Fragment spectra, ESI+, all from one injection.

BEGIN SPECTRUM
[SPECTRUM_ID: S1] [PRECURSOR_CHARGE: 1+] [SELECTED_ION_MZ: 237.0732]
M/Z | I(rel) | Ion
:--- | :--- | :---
71.0494 | 19 | C4H7O+
73.0288 | 9 | C3H5O2+
81.0701 | 8 | C6H9+
83.0495 | 17 | C5H7O+
85.0285 | 18 | C4H5O2+
87.0441 | 71 | C4H7O2+
88.0757 | 9 | 
95.0491 | 11 | C6H7O+
97.0648 | 18 | C6H9O+
105.0334 | 18 | C7H5O+
108.0805 | 8 | 
111.0442 | 8 | C6H7O2+
115.0753 | 10 | C6H11O2+
123.0441 | 8 | C7H7O2+
137.0598 | 22 | C8H9O2+
141.0547 | 8 | C7H9O3+ (loss of C3H5NaO2)
144.1021 | 20 | 
146.0594 | 8 | 
149.0596 | 8 | C9H9O2+ (loss of CH5NaO3)
150.0913 | 38 | 
152.0708 | 29 | 
152.1078 | 8 | 
155.0701 | 9 | C8H11O3+ (loss of C2H3NaO2)
167.0702 | 9 | C9H11O3+ (loss of CH3NaO2)
183.0650 | 22 | C9H11O4+ (loss of CH3NaO)
183.1014 | 18 | 
185.0805 | 8 | C9H13O4+ (loss of CHNaO)
186.9910 | 19 | 
190.9523 | 9 | 
201.0756 | 22 | C9H13O5+ (loss of CHNa)
208.0583 | 9 | 
213.9229 | 20 | 
220.0604 | 10 | 
220.0978 | 30 | 
220.1324 | 17 | 
237.0728 | 100 | precursor
END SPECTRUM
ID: Tentative composition C10H14NaO5+. This ion alone may not settle the call. Confidence 0.58. It comes off at 0.4 min.

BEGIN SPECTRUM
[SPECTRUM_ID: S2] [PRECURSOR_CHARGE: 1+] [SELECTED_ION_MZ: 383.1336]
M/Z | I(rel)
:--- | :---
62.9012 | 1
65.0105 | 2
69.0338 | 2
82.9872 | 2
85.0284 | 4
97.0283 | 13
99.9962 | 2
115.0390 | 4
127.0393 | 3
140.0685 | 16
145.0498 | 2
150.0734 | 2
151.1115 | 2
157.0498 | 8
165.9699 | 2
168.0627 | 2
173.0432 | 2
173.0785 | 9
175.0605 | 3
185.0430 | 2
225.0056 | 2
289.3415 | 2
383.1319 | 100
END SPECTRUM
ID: Low-mass fragments fit 115.0390 C5H7O3+, 85.0284 C4H5O2+. No confident formula. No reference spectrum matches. It comes off at 0.4 min.

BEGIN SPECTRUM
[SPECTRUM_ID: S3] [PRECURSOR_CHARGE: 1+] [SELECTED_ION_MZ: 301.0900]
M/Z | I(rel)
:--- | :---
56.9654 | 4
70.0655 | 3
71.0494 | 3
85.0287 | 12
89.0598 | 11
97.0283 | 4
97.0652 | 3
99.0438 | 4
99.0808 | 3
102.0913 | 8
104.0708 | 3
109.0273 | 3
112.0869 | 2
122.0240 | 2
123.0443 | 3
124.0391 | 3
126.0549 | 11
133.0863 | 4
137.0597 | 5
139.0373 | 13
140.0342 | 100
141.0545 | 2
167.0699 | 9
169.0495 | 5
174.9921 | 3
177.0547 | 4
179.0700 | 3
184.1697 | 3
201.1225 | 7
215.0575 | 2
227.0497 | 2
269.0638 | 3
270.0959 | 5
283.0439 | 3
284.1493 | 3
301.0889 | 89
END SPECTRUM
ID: Ion formula C11H18NaO8+; adduct and structure open. A better scan would help confirm this. It comes off at 0.5 min.

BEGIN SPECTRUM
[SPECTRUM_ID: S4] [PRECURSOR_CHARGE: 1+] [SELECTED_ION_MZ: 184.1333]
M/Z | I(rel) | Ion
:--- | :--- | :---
70.0654 | 5 | C4H8N+
71.0495 | 4 | C4H7O+
72.9374 | 4 | 
81.0700 | 4 | C6H9+
84.9599 | 15 | 
87.0441 | 14 | C4H7O2+ (loss of C6H11N)
93.0699 | 6 | C7H9+ (loss of C3H9NO2)
95.0492 | 13 | C6H7O+ (loss of C4H11NO)
95.0857 | 6 | C7H11+ (loss of C3H7NO2)
97.0648 | 7 | C6H9O+ (loss of C4H9NO)
98.0601 | 40 | C5H8NO+ (loss of C5H10O)
98.0964 | 4 | C6H12N+ (loss of C4H6O2)
99.0442 | 5 | C5H7O2+ (loss of C5H11N)
109.0648 | 4 | C7H9O+ (loss of C3H9NO)
111.0804 | 6 | C7H11O+ (loss of C3H7NO)
113.9637 | 41 | 
114.9563 | 4 | 
116.0706 | 71 | C5H10NO2+ (loss of C5H8)
116.9720 | 5 | 
117.0741 | 4 | 
117.9797 | 9 | 
121.0648 | 5 | C8H9O+ (loss of C2H9NO)
123.0441 | 12 | 
123.0804 | 5 | C8H11O+ (loss of C2H7NO)
125.0234 | 5 | 
125.0597 | 15 | C7H9O2+ (loss of C3H9N)
131.9742 | 14 | 
137.0596 | 4 | 
139.0391 | 6 | 
139.0755 | 6 | C8H11O2+ (loss of C2H7N)
141.9586 | 9 | 
153.0549 | 12 | 
159.9691 | 9 | 
165.0908 | 5 | 
167.0703 | 5 | 
184.1332 | 100 | precursor
END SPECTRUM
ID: Likely formula C10H17NO2 ([M+H]+, ion C10H18NO2+). Confidence 0.87. It comes off at 0.5 min.

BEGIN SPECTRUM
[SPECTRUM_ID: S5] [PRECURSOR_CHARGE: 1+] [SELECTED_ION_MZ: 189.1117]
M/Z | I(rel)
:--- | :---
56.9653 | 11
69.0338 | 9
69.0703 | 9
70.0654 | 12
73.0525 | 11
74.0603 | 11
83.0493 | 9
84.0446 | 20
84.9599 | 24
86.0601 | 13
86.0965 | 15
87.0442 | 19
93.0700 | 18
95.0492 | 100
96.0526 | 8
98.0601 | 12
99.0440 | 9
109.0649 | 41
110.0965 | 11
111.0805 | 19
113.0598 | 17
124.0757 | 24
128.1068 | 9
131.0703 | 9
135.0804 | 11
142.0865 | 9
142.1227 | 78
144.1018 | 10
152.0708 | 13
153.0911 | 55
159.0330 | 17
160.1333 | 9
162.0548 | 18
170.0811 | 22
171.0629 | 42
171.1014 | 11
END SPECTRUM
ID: Losses from the precursor: H2O to 171.1014, 2 H2O to 153.0911, 3 H2O to 135.0804. Low-mass fragments fit 110.0965 C7H12N+, 87.0442 C4H7O2+, 86.0965 C5H12N+, 70.0654 C4H8N+, 69.0703 C5H9+. Commonly read as 86.0965 (leucine or isoleucine immonium), though other structures fit. No confident formula. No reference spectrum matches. It comes off at 0.5 min.

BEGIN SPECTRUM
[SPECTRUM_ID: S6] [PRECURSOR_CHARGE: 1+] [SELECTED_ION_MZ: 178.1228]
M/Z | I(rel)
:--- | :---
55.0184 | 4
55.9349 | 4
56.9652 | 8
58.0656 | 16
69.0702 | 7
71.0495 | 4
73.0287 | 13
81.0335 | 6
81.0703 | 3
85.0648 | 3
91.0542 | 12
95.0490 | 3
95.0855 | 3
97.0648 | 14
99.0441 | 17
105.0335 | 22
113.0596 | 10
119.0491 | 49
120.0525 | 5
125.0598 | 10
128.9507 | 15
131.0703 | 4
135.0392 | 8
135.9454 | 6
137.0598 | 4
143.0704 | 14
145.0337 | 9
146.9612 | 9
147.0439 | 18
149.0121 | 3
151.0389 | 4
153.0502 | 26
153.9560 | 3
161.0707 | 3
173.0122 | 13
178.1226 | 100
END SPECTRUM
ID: Likely formula C11H15NO ([M+H]+, ion C11H16NO+). It comes off at 0.5 min.

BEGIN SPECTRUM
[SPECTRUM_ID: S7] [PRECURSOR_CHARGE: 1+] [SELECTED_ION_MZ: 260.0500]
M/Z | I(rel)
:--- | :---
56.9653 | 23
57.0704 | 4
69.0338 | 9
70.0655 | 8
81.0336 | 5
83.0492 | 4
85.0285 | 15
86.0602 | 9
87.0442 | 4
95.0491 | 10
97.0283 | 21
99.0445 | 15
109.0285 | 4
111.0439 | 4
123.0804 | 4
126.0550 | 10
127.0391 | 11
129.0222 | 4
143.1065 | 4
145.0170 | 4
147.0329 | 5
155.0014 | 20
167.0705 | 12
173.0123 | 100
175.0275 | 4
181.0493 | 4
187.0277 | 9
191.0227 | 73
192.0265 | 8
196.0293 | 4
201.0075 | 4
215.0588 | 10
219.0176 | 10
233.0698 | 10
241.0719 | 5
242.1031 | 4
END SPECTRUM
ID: No confident formula. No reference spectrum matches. It comes off at 0.5 min.

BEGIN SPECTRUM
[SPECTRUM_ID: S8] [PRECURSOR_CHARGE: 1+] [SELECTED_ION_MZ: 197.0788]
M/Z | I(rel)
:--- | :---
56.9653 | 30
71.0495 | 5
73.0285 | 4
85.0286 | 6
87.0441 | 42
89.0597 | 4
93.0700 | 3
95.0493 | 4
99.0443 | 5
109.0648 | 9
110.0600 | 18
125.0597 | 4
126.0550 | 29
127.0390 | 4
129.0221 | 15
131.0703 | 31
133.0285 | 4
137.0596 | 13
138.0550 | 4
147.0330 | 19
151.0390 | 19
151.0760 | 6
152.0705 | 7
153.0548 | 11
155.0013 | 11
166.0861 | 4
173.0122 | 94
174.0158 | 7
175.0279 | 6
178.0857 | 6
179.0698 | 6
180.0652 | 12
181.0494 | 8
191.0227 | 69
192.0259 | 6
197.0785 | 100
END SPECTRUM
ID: Tentative composition C8H14NaO4+. A better scan would help confirm this. Much of the strong signal is not assigned to this ion. It comes off at 0.5 min.

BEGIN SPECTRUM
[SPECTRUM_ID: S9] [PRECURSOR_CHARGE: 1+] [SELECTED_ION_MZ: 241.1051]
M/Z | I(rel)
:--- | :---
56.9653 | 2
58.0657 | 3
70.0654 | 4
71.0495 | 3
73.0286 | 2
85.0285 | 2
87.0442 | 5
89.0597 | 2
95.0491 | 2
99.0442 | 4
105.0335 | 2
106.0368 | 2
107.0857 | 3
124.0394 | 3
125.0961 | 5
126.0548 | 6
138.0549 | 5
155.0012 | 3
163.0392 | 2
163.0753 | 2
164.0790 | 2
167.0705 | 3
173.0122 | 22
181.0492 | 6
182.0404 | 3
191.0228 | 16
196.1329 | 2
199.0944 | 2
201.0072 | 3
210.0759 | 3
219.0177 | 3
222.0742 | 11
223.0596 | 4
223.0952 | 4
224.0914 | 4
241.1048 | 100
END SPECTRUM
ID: Losses from the precursor: H2O to 223.0952. Low-mass fragments fit 89.0597 C4H9O2+, 87.0442 C4H7O2+, 85.0285 C4H5O2+, 73.0286 C3H5O2+, 70.0654 C4H8N+, 58.0657 C3H8N+. Commonly read as 70.0654 (proline immonium), though other structures fit. No confident formula. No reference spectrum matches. It comes off at 0.5 min.

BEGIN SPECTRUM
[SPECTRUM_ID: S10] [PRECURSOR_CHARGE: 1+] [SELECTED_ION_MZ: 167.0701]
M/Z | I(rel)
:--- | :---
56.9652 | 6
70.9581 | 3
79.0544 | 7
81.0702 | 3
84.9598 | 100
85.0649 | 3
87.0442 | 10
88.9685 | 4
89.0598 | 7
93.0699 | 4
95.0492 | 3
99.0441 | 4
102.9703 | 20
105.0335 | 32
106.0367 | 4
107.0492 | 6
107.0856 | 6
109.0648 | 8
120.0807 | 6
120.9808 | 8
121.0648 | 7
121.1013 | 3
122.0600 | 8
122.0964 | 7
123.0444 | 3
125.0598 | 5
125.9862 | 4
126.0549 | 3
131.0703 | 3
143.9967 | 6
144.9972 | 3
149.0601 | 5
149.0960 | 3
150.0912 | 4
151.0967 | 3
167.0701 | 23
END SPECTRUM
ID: Ion formula C9H11O3+; adduct and structure open. May be an in-source fragment. It comes off at 0.5 min.

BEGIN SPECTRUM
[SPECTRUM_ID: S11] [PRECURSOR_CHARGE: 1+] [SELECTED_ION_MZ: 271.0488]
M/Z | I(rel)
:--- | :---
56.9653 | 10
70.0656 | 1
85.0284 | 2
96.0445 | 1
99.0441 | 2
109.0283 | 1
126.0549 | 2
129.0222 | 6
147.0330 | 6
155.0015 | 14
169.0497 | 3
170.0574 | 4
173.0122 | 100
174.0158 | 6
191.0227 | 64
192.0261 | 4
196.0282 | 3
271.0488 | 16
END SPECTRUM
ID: Reads as metal adduct ion. Confidence 0.67. It comes off at 0.5 min.

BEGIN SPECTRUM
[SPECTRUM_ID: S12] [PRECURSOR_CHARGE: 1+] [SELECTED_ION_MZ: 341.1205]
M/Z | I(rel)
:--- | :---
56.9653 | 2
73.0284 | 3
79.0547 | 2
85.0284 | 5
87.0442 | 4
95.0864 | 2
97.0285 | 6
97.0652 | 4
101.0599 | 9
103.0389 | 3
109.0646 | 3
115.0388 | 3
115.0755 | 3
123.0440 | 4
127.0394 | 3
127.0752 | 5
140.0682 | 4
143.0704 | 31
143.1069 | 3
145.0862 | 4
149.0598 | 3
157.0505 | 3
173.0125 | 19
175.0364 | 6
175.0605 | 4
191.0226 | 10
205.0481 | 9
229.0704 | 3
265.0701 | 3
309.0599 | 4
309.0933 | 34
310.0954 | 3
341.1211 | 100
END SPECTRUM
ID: Losses from the precursor: CH4O to 309.0933. Low-mass fragments fit 115.0388 C5H7O3+, 103.0389 C4H7O3+, 95.0864 C7H11+, 87.0442 C4H7O2+, 85.0284 C4H5O2+, 79.0547 C6H7+, 73.0284 C3H5O2+. No confident formula. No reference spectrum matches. It comes off at 0.5 min.

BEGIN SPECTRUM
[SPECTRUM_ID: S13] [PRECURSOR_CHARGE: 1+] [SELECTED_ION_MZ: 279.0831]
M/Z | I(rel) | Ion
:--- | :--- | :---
57.0704 | 2 | C4H9+
69.0339 | 1 | C4H5O+
69.0701 | 2 | C5H9+
85.0282 | 2 | C4H5O2+
85.0648 | 1 | C5H9O+
87.0440 | 2 | C4H7O2+
87.0801 | 1 | C5H11O+
95.0491 | 1 | C6H7O+
97.0647 | 1 | C6H9O+
99.0440 | 5 | C5H7O2+
101.0595 | 1 | C5H9O2+
109.0646 | 2 | C7H9O+
113.0591 | 1 | C6H9O2+
123.0442 | 12 | C7H7O2+
123.0801 | 1 | C8H11O+
125.0597 | 1 | C7H9O2+
127.0754 | 2 | C7H11O2+
139.0748 | 1 | C8H11O2+
141.0179 | 1 | C6H5O4+
149.0237 | 14 | C8H5O3+
161.0188 | 2 | 
163.0754 | 1 | C10H11O2+
165.0906 | 1 | C10H13O2+
173.0123 | 3 | 
187.0414 | 1 | 
191.0321 | 7 | C8H8NaO4+ (loss of C4H8O2)
192.0383 | 6 | C8H9NaO4+•
222.0496 | 7 | C9H11NaO5+•
227.0920 | 2 | C11H15O5+ (loss of CHNaO)
231.0513 | 2 | 
233.0445 | 1 | 
247.0572 | 3 | C11H12NaO5+ (loss of CH4O)
249.0738 | 7 | C11H14NaO5+ (loss of CH2O)
261.0723 | 4 | C12H14NaO5+ (loss of H2O)
262.0737 | 1 | 
279.0833 | 100 | precursor
END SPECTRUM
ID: Likely formula C12H16O6 ([M+Na]+, ion C12H16NaO6+). Confidence 0.90. It comes off at 0.5 min.

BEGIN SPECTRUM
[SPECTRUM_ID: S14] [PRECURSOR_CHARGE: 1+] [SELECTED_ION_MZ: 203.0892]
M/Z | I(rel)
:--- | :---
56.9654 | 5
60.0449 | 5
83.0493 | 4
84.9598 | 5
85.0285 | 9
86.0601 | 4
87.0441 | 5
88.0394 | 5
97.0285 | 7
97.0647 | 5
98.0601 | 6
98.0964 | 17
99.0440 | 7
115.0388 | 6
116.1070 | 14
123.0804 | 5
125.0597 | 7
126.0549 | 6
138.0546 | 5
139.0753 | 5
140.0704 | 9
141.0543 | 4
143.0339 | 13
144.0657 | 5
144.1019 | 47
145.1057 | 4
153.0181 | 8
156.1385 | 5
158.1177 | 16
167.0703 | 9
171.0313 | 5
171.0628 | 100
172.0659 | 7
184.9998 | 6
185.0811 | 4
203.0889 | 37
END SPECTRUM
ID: Ion formula C7H16NaO5+; adduct and structure open. A better scan would help confirm this. It comes off at 0.5 min.

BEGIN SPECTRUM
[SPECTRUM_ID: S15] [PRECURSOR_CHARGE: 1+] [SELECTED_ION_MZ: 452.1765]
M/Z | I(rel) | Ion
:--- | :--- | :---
55.0184 | 8 | C3H3O+
57.0339 | 12 | C3H5O+
61.0288 | 2 | 
69.0338 | 17 | C4H5O+
73.0287 | 32 | C3H5O2+
85.0285 | 43 | C4H5O2+
87.0438 | 13 | C4H7O2+
91.0390 | 3 | 
97.0284 | 38 | C5H5O2+
103.0390 | 3 | 
109.0284 | 39 | C6H5O2+
115.0390 | 44 | C5H7O3+
123.0438 | 4 | 
124.0394 | 2 | 
127.0388 | 19 | C6H7O3+
133.0495 | 51 | C5H9O4+
141.0546 | 100 | C7H9O3+
142.0584 | 9 | 
145.0495 | 21 | C6H9O4+
147.0448 | 2 | 
150.0759 | 9 | C5H12NO4+
153.0543 | 7 | C8H9O3+
161.0197 | 2 | 
165.0550 | 11 | C9H9O3+
168.0652 | 13 | C8H10NO3+
177.0549 | 12 | C10H9O3+
189.0551 | 2 | 
197.0782 | 4 | 
201.0224 | 3 | 
207.0655 | 7 | C11H11O4+
219.0657 | 10 | C12H11O4+
237.0756 | 11 | C12H13O5+
249.0775 | 2 | 
267.0865 | 6 | 
279.0841 | 19 | 
447.3413 | 3 | 
END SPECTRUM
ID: Tentatively COc1cc(OC2OC(COC3OCC(O)(CO)C3O)C(O)C(O)C2O)ccc1O or a related isomer (C18H26O12, [M+NH4]+). Confidence 0.52. It comes off at 0.5 min.
Candidates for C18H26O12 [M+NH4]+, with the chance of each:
0.32 COc1cc(OC2OC(COC3OCC(O)(CO)C3O)C(O)C(O)C2O)ccc1O
0.05 COc1cc(OC2OC(CO)C(O)C(O)C2OC2OCC(O)(CO)C2O)ccc1O
0.63 something else

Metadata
Species: Homo sapiens
MS platform: Q Exactive
Extract: ethanol-water (9:1)
Material: arm skin swab
Method: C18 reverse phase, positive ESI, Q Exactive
Time: day 4
MassIVE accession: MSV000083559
